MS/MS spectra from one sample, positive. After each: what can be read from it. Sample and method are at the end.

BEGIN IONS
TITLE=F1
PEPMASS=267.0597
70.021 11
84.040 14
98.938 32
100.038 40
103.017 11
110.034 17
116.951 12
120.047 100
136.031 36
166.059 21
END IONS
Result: Low-mass fragments fit 110.034 C4H4N3O+. Elutes at 32 s.

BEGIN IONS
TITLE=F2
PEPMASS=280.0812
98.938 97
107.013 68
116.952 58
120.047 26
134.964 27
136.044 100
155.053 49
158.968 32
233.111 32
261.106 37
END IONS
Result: No annotation. Elutes at 78 s.

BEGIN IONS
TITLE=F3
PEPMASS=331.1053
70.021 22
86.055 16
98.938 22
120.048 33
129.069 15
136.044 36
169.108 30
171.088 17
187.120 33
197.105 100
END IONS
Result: Low-mass fragments fit 169.108 C7H13N4O+, 129.069 C10H9+. Elutes at 91 s.

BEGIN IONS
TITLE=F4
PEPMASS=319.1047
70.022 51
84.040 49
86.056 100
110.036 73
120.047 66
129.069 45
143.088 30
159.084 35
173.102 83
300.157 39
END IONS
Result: Low-mass fragments fit 129.069 C10H9+. Elutes at 131 s.

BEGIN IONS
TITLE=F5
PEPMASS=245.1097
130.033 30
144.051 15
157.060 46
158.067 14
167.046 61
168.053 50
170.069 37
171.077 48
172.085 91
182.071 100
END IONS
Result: Not annotated. Elutes at 134 s.

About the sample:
Organism: Paenibacillus
Mass spectrometer: impact HD
Material: bacterial culture extract
Time: 96 h
Treatment: coffee extract
Medium: BHI
Study: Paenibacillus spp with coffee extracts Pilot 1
Keywords: Paenibacillus, Coffee
Repository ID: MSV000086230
